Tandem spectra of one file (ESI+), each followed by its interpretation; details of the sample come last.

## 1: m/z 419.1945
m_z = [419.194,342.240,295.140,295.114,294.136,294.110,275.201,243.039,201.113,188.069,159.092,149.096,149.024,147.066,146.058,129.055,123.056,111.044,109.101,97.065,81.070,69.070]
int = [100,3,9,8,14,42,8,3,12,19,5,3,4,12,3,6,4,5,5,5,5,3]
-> Tentative composition C23H28N2NaO4+. Retention 3.7 min.
Peaks:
419.194: C23H28N2NaO4+ (precursor)
294.110: C16H17NNaO3+
201.113: C10H17O4+
188.069: C9H11NNaO2+
159.092: C10H11N2+
149.096: C10H13O+
149.024: C8H5O3+
147.066: C6H11O4+
146.058: C7H9NNaO+
129.055: C6H9O3+
123.056: C6H7N2O+
111.044: C6H7O2+
109.101: C8H13+
97.065: C6H9O+
81.070: C6H9+
69.070: C5H9+
Candidates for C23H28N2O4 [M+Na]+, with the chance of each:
COc1ccc2c(c1)N(C(=O)CN1C(=O)C3CCCCC3C1=O)C(C)(C)C=C2C, p=0.11
not listed, p=0.89

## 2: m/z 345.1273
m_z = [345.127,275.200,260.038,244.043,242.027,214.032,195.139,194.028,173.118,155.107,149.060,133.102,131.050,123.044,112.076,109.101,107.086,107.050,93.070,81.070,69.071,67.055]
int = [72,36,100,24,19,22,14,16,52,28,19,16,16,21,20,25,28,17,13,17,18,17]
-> By mass alone: 155.107 C9H15O2+, 133.102 C10H13+, 123.044 C7H7O2+, 112.076 C6H10NO+, 109.101 C8H13+, 107.086 C8H11+, 107.050 C7H7O+, 93.070 C7H9+, 81.070 C6H9+, 69.071 C5H9+, 67.055 C5H7+. Retention 3.7 min.

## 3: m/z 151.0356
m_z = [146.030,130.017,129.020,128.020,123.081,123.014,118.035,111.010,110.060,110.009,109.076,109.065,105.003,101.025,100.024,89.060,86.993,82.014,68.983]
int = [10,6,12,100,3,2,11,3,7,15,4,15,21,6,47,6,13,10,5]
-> Probably not a sample metabolite as such: magnesium adduct ion, MgC5H7N2O2+. Retention 3.7 min.

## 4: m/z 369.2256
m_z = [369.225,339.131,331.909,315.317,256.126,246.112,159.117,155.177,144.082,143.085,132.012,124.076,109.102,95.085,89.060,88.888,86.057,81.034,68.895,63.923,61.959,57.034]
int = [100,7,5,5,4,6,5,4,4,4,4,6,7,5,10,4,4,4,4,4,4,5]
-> The ion is C18H34NaO6+. Another ion of the same compound would help confirm this. Retention 3.7 min.

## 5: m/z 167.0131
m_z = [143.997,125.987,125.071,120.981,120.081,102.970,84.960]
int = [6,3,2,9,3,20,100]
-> Reads as inorganic or metal-containing ion. Retention 3.8 min.

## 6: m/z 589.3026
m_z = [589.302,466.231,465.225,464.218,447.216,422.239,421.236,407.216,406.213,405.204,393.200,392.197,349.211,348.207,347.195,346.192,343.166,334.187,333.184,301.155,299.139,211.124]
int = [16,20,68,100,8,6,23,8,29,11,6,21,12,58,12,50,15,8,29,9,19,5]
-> C33H41N4O6+; most likely C33H40N4O6 as [M+H]+. No structure assigned. Class: Tetrapyrroles and derivatives. Retention 3.7 min.
Peaks:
589.302: C33H41N4O6+ (precursor)
464.218: C26H30N3O5+
421.236: C25H31N3O3+•
406.213: C24H28N3O3+
405.204: C24H27N3O3+•
392.197: C23H26N3O3+
348.207: C22H26N3O+
346.192: C22H24N3O+
343.166: C19H23N2O4+
333.184: C21H23N3O+•
301.155: C17H21N2O3+
299.139: C17H19N2O3+
211.124: C14H15N2+
Candidates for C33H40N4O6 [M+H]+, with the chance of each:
CC=C1C(=CC2=NC(=Cc3[nH]c(CC4NC(=O)C(CC)=C4C)c(C)c3CCC(=O)O)C(CCC(=O)O)=C2C)NC(=O)C1C (in silico), p=0.10
not listed, p=0.90

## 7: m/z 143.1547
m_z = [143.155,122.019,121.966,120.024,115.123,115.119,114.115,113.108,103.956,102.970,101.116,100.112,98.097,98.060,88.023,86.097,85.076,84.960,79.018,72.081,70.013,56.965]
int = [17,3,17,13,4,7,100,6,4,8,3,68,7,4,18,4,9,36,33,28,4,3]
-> C8H19N2+; most likely C8H18N2 as [M+H]+. No structure assigned. Retention 3.8 min.
Peaks:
143.155: C8H19N2+ (precursor)
113.108: C6H13N2+
100.112: C6H14N+
98.097: C6H12N+
85.076: C4H9N2+
72.081: C4H10N+

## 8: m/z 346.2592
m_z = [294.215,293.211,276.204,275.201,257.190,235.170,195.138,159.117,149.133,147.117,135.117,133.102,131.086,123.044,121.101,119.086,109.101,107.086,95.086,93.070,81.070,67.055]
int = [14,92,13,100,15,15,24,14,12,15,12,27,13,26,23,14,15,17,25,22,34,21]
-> Tentatively the lipid FA 18:2;O3 (C18H32O5, [M+NH4]+). Retention 3.8 min.
Peaks:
293.211: C18H29O3+
275.201: C18H27O2+
257.190: C18H25O+
235.170: C15H23O2+
159.117: C12H15+
149.133: C11H17+
147.117: C11H15+
135.117: C10H15+
133.102: C10H13+
131.086: C10H11+
123.044: C7H7O2+
121.101: C9H13+
119.086: C9H11+
109.101: C8H13+
107.086: C8H11+
95.086: C7H11+
93.070: C7H9+
81.070: C6H9+
67.055: C5H7+

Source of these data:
Organism or sample type: Homo sapiens
Mass spectrometer: Q Exactive
Preparation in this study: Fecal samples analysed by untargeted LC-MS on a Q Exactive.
Clinical group: inflammatory bowel disease
Material: feces
Title: IBD Stool Samples Metabolomics
